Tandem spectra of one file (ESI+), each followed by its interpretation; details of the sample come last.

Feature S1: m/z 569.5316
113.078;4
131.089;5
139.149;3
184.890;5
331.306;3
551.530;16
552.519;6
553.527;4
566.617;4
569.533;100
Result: Reads as inorganic or metal-containing ion. Retention 508 s.

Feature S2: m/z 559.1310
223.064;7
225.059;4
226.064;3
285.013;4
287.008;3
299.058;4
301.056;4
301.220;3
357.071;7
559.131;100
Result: Reads as siloxane background ion. A better scan would help confirm this. Retention 509 s.

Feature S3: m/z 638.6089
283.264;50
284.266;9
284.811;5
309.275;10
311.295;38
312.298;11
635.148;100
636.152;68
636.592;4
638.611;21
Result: Best ion formula, uncertain: C40H80NO4+. A better scan would help confirm this. Much of the strong signal is not assigned to this ion. Retention 543 s.

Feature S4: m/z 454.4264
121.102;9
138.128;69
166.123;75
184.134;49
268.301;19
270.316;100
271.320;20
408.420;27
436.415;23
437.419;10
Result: [M+H]+ of C28H55NO3; a weak lead is 10-(octadecylamino)-10-oxodecanoic acid, CCCCCCCCCCCCCCCCCCNC(=O)CCCCCCCCC(=O)O or something close to it. Class: Fatty Acyls. Retention 555 s.
Structure candidates for C28H55NO3 [M+H]+, most likely first: 10-(octadecylamino)-10-oxodecanoic acid, CCCCCCCCCCCCCCCCCCNC(=O)CCCCCCCCC(=O)O (0.69); not listed (0.31)
Annotated peaks: 121.102: C9H13+; 138.128: C9H16N+; 166.123: C10H16NO+; 184.134: C10H18NO2+; 268.301: C18H38N+; 270.316: C18H40N+; 408.420: C27H54NO+; 436.415: C28H54NO2+

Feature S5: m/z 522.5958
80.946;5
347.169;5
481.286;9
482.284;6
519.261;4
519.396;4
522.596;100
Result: Best ion formula, uncertain: C36H76N+. A better scan would help confirm this. Retention 564 s.

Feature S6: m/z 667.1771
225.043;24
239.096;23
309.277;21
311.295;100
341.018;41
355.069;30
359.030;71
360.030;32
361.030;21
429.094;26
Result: Reads as siloxane background ion. Retention 572 s.

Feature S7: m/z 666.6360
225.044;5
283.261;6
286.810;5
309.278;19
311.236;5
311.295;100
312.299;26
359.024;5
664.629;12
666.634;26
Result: Reads as siloxane background ion. A better scan would help confirm this. Retention 580 s.

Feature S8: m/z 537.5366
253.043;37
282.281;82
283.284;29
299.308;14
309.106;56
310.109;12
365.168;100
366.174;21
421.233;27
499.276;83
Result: The ion is C34H69N2O2+. Much of the strong signal is not assigned to this ion. Retention 587 s.

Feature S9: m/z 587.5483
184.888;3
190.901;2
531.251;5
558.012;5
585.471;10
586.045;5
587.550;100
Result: The ion is C36H72N2NaO2+. This ion alone may not settle the call. Retention 595 s.

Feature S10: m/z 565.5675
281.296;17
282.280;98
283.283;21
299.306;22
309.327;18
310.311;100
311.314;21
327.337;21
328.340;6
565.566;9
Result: Likely N-[2-(hexadecanoylamino)ethyl]octadecanamide, CCCCCCCCCCCCCCCCCC(=O)NCCNC(=O)CCCCCCCCCCCCCCC or a close isomer (C36H72N2O2, [M+H]+). Class: Fatty Acyls. Retention 603 s.
Structure candidates for C36H72N2O2 [M+H]+, most likely first: N-[2-(hexadecanoylamino)ethyl]octadecanamide, CCCCCCCCCCCCCCCCCC(=O)NCCNC(=O)CCCCCCCCCCCCCCC (0.73); not listed (0.27)
Annotated peaks: 281.296: C18H37N2+; 282.280: C18H36NO+; 299.306: C18H39N2O+; 309.327: C20H41N2+; 310.311: C20H40NO+; 327.337: C20H43N2O+; 565.566: C36H73N2O2+ (precursor)

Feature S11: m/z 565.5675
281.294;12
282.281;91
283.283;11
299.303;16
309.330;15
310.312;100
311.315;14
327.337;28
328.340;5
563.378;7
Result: Likely N-[2-(hexadecanoylamino)ethyl]octadecanamide, CCCCCCCCCCCCCCCCCC(=O)NCCNC(=O)CCCCCCCCCCCCCCC or a close isomer (C36H72N2O2, [M+H]+). Class: Fatty Acyls. Retention 634 s.
Structure candidates for C36H72N2O2 [M+H]+, most likely first: N-[2-(hexadecanoylamino)ethyl]octadecanamide, CCCCCCCCCCCCCCCCCC(=O)NCCNC(=O)CCCCCCCCCCCCCCC (0.73); not listed (0.27)
Annotated peaks: 281.294: C18H37N2+; 282.281: C18H36NO+; 310.312: C20H40NO+; 327.337: C20H43N2O+

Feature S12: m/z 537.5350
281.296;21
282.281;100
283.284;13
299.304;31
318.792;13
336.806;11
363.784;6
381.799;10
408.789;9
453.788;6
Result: [M+H]+ of C34H68N2O2; a weak lead is N-[2-(hexadecanoylamino)ethyl]hexadecanamide, CCCCCCCCCCCCCCCC(=O)NCCNC(=O)CCCCCCCCCCCCCCC or something close to it. Class: Fatty Acyls. Retention 635 s.
Structure candidates for C34H68N2O2 [M+H]+, most likely first: N-[2-(hexadecanoylamino)ethyl]hexadecanamide, CCCCCCCCCCCCCCCC(=O)NCCNC(=O)CCCCCCCCCCCCCCC (0.65); not listed (0.35)
Annotated peaks: 281.296: C18H37N2+; 282.281: C18H36NO+

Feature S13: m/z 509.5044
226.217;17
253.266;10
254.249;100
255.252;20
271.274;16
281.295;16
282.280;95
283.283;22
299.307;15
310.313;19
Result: [M+H]+ of C32H64N2O2; a weak lead is N-[2-(tetradecanoylamino)ethyl]hexadecanamide, CCCCCCCCCCCCCCCC(=O)NCCNC(=O)CCCCCCCCCCCCC or something close to it. Class: Fatty Acyls. Retention 642 s.
Structure candidates for C32H64N2O2 [M+H]+, most likely first: N-[2-(tetradecanoylamino)ethyl]hexadecanamide, CCCCCCCCCCCCCCCC(=O)NCCNC(=O)CCCCCCCCCCCCC (0.50); not listed (0.50)
Annotated peaks: 226.217: C14H28NO+; 254.249: C16H32NO+; 271.274: C16H35N2O+; 281.295: C18H37N2+; 282.280: C18H36NO+; 299.307: C18H39N2O+

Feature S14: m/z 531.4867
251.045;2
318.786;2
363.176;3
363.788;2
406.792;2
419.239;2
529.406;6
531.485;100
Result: The ion is C32H64N2NaO2+. This ion alone may not settle the call. Retention 644 s.

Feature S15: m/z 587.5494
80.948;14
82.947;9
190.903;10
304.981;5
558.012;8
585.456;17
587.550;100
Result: Reads as inorganic or metal-containing ion. A better scan would help confirm this. Retention 660 s.

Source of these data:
Sample origin: Acinonyx jubatus
Acquired on: maXis
Material: feces
Health: healthy
Time: day 5 of diet change
Dataset: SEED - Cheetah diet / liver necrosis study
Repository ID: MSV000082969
